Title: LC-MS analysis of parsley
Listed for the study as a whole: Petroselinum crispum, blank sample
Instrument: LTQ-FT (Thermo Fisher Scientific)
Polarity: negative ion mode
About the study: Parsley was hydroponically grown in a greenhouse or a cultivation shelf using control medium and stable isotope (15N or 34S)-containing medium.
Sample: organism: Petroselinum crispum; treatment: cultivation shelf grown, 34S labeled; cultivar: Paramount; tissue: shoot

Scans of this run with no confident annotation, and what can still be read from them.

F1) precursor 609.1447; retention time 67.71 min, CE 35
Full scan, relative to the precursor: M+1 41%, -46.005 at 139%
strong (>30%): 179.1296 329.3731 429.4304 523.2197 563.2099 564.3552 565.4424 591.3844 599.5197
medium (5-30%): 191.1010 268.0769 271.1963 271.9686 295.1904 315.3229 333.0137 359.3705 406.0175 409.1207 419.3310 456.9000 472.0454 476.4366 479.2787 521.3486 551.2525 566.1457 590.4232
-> Ion formula probably C27H29O16-. Some main peaks are unassigned, so the spectrum may be mixed.

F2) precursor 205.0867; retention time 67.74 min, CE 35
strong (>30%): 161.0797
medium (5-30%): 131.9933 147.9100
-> Ion formula probably C12H13O3-. Some main peaks are unassigned, so the spectrum may be mixed.

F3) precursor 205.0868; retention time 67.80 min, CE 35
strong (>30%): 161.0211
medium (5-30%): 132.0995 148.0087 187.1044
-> Ion formula probably C12H13O3-. Some main peaks are unassigned, so the spectrum may be mixed.

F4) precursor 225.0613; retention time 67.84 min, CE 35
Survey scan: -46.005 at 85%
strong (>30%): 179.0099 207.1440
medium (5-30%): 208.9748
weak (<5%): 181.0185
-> The ion is C7H13O8-. A better scan would help confirm this. Some main peaks are unassigned, so the spectrum may be mixed.

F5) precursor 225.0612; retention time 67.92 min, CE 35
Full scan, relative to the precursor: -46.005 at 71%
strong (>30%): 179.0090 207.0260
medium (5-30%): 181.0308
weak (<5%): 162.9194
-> The ion is C7H13O8-. A better scan would help confirm this. Some main peaks are unassigned, so the spectrum may be mixed.

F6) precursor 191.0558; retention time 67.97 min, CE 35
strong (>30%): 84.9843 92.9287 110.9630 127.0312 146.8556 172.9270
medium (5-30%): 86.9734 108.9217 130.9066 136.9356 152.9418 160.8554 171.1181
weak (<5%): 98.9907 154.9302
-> Ion formula probably C7H11O6-. A better scan would help confirm this. Some main peaks are unassigned, so the spectrum may be mixed.

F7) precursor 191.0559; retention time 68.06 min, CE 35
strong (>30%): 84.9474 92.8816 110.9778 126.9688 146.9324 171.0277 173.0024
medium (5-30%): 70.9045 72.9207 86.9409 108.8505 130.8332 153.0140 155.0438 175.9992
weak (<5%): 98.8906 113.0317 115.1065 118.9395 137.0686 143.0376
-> Ion formula probably C7H11O6-. Some main peaks are unassigned, so the spectrum may be mixed.

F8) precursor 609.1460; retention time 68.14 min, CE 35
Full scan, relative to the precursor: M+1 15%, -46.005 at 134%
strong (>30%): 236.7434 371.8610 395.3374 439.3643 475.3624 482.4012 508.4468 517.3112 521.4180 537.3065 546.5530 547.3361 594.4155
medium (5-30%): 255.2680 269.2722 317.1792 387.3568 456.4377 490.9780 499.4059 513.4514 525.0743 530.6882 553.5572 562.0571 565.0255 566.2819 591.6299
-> Ion formula probably C27H29O16-. Some main peaks are unassigned, so the spectrum may be mixed.

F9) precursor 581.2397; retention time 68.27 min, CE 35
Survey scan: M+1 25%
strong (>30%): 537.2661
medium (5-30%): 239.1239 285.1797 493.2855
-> Ranked ion formulas (unconfirmed): C31H35F2N4O3S- (69% of fragment height). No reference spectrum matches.

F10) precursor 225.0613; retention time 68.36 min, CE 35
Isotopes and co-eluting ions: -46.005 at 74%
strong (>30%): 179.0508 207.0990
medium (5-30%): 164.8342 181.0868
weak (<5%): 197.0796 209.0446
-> Ion formula probably C7H13O8-. Some main peaks are unassigned, so the spectrum may be mixed.

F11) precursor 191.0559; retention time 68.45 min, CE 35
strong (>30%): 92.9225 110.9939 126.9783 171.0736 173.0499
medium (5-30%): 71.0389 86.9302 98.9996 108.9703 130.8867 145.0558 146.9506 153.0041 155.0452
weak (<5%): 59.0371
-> Ion C7H11O6-, likely [M-H]- of C7H12O6; structure open. Some main peaks are unassigned, so the spectrum may be mixed.

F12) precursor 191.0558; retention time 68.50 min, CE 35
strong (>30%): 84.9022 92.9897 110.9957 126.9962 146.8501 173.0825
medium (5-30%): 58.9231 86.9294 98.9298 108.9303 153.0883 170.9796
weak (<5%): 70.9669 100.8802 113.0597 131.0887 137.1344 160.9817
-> Ion formula probably C7H11O6-. Some main peaks are unassigned, so the spectrum may be mixed.

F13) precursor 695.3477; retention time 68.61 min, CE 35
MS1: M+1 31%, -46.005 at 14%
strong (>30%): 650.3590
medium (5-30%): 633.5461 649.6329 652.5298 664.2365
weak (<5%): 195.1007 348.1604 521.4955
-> Ranked ion formulas (unconfirmed): C26H56N4O15P- (41% of fragment height). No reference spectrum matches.

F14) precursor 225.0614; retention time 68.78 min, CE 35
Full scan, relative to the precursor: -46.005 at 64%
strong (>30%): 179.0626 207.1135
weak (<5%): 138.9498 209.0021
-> Ion formula probably C7H13O8-. Some main peaks are unassigned, so the spectrum may be mixed.

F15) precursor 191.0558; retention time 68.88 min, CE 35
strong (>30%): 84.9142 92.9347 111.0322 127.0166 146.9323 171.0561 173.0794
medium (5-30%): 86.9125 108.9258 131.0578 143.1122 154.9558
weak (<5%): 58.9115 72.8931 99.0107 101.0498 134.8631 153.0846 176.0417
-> Ion formula probably C7H11O6-. Some main peaks are unassigned, so the spectrum may be mixed.
